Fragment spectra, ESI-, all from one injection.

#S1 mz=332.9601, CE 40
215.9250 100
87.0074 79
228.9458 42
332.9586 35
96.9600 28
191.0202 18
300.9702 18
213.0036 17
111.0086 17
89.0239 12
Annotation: No annotation. The spectrum may be mixed. tR 2.0 min.

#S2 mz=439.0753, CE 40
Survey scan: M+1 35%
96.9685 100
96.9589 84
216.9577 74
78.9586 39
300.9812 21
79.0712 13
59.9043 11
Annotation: Likely inorganic or metal-containing ion. Confidence 0.80. tR 2.0 min.

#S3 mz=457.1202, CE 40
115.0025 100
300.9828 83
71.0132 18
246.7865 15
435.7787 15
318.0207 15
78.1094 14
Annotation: The ion is C16H25O15-. This scan alone may not settle the call. Much of the strong signal is not assigned to this ion. tR 2.0 min.

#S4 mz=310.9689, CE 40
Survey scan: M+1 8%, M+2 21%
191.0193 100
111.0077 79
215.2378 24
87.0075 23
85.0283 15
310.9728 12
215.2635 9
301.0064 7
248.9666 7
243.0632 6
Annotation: Unknown. tR 2.0 min.

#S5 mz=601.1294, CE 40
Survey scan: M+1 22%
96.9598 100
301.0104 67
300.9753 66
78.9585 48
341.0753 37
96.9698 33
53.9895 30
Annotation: Likely inorganic or metal-containing ion. Confidence 0.80. tR 2.0 min.

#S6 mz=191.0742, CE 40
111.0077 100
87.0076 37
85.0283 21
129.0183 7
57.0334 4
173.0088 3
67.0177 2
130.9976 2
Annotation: Ion formula probably C8H15O3S-. The call may need more than this one scan. Much of the strong signal is not assigned to this ion. The spectrum may be mixed. tR 2.0 min.

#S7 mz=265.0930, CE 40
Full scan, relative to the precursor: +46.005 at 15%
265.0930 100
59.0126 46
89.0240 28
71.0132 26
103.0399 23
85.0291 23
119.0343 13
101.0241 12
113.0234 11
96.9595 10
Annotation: Losses from the precursor: C6H10O4 to 119.0343, C6H10O5 to 103.0399, C6H12O6 to 85.0291. tR 2.0 min.

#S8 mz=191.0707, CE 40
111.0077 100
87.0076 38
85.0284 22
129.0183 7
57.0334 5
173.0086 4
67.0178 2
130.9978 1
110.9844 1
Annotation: No confident match or formula. The spectrum may be mixed. tR 2.1 min.

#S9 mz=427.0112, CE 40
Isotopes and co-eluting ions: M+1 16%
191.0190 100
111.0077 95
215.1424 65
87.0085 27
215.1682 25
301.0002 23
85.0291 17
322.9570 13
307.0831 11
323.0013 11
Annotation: No annotation. tR 2.1 min.

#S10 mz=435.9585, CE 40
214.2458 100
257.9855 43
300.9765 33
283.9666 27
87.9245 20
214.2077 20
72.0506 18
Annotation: Likely inorganic or metal-containing ion. This scan alone may not settle the call. Confidence 0.78. tR 2.1 min.

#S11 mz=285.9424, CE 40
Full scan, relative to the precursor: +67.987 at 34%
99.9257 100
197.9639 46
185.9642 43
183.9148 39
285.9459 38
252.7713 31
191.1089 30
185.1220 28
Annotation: Likely inorganic or metal-containing ion. Confidence 0.65. tR 2.1 min.

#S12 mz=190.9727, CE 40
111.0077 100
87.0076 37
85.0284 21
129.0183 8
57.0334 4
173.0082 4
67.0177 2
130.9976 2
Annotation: Unassigned. The spectrum may be mixed. tR 2.1 min.

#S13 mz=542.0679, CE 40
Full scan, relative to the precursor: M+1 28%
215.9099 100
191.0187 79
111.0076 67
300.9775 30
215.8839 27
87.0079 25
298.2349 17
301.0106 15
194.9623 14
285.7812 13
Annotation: No annotation. tR 2.1 min.

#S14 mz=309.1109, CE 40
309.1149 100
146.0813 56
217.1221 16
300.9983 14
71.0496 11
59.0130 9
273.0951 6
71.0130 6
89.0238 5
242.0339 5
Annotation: Not annotated. The spectrum may be mixed. tR 2.1 min.

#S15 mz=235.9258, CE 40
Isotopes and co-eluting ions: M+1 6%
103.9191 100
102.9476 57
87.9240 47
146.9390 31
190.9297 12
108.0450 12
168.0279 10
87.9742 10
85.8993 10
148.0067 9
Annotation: Likely inorganic or metal-containing ion. Confidence 0.80. tR 2.1 min.

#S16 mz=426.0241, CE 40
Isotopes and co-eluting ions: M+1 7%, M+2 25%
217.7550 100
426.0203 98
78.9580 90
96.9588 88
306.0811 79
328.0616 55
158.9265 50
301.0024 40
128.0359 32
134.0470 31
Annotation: Ion formula probably C10H14N5O10P2-. This scan alone may not settle the call. tR 2.1 min.

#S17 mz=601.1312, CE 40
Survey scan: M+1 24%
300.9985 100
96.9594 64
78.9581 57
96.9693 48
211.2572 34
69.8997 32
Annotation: Likely inorganic or metal-containing ion. Confidence 0.80. tR 2.1 min.

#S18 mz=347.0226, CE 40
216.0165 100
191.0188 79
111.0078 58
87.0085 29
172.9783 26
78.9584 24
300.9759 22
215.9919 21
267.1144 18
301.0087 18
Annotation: Unknown. The spectrum may be mixed. tR 2.1 min.

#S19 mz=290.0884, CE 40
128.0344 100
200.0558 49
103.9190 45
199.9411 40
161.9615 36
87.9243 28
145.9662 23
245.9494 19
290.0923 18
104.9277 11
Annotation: C11H16NO8-; most likely C11H17NO8 as [M-H]-. No structure assigned. Much of the strong signal is not assigned to this ion. The spectrum may be mixed. tR 2.1 min.

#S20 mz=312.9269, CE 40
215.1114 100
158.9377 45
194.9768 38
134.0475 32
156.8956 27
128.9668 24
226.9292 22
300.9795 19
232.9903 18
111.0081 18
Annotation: Likely inorganic or metal-containing ion. Confidence 0.80. The spectrum may be mixed. tR 2.1 min.

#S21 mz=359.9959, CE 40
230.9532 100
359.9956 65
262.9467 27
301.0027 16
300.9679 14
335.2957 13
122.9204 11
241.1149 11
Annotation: Likely inorganic or metal-containing ion. Confidence 0.80. tR 2.1 min.

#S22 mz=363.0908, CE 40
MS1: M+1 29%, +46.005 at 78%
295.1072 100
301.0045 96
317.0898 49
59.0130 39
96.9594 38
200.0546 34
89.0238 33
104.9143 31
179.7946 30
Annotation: Ion formula probably C12H20NaO11-. Another ion of the same compound would help confirm this. Much of the strong signal is not assigned to this ion. tR 2.1 min.

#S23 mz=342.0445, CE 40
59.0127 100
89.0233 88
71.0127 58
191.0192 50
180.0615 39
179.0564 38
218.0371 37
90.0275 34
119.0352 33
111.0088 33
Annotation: Unknown. The spectrum may be mixed. tR 2.1 min.

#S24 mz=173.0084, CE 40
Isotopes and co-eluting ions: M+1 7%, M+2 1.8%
85.0283 100 C4H5O2- (C2O4 lost)
111.0076 44 C5H3O3- (CH2O3 lost)
129.0182 32 C5H5O4- (CO2 lost)
154.9463 6
173.0084 6 C6H5O6- (precursor)
111.0438 2
67.0176 2
128.9636 2
115.0037 2
131.0830 2
Annotation: [M-H]- of C6H6O6, probably Aconitic acid, O=C(O)C=C(CC(=O)O)C(=O)O. Likely class: Carboxylic acids and derivatives. Confidence 0.87. tR 2.1 min.
Chance of each structure for C6H6O6 [M-H]-: Aconitic acid, O=C(O)C=C(CC(=O)O)C(=O)O (87%); other (13%)

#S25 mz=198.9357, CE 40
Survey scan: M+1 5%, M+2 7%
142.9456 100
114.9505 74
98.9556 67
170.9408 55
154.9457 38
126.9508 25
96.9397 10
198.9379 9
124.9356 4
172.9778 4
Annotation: Likely inorganic or metal-containing ion. Confidence 0.80. tR 2.1 min.

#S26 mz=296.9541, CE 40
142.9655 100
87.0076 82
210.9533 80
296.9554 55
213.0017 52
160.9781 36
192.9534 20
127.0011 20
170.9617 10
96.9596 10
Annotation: Likely inorganic or metal-containing ion. Confidence 0.80. The spectrum may be mixed. tR 2.1 min.

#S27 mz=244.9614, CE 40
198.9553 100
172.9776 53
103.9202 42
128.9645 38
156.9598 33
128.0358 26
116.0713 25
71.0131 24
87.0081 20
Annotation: Likely inorganic or metal-containing ion. Confidence 0.80. The spectrum may be mixed. tR 2.1 min.

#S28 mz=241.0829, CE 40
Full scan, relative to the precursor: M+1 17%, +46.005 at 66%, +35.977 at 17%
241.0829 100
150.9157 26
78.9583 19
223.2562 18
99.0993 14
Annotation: Ion formula probably C10H13N2O5-. Another ion of the same compound would help confirm this. tR 2.1 min.

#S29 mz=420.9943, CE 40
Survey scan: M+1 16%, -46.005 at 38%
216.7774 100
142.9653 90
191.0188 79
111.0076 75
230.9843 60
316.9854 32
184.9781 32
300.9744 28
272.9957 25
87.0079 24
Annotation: No annotation. tR 2.1 min.

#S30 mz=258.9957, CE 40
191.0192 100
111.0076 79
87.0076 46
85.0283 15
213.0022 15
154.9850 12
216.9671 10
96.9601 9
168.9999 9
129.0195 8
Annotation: Tentative formulas, best first: C7H7N4O3S2- (score 0.17, explains 57%). The spectrum may be mixed. tR 2.1 min.

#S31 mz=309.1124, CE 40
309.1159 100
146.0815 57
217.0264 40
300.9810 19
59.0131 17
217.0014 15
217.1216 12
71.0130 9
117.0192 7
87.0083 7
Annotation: Unknown. The spectrum may be mixed. tR 2.2 min.

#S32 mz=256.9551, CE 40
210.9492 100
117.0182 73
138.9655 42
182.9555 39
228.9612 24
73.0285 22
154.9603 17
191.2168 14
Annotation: Likely inorganic or metal-containing ion. Confidence 0.80. The spectrum may be mixed. tR 2.2 min.

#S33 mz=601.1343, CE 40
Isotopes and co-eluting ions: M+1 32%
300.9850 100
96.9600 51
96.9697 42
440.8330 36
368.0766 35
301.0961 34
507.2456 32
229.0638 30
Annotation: Likely inorganic or metal-containing ion. This scan alone may not settle the call. Confidence 0.77. tR 2.2 min.

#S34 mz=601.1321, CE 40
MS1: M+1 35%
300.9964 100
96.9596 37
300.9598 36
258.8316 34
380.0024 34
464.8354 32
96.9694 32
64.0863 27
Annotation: Likely inorganic or metal-containing ion. This scan alone may not settle the call. Confidence 0.78. tR 2.2 min.

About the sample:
Species: Triticum aestivum
Acquired on: Thermo Q Exactive HF-X Orbitrap
This injection: strain: Zhoumai 22; extract: 80% methanol; method: negative polarity, C18; material: grain; cultivar: ZM22; sample source: wheat grains
Project: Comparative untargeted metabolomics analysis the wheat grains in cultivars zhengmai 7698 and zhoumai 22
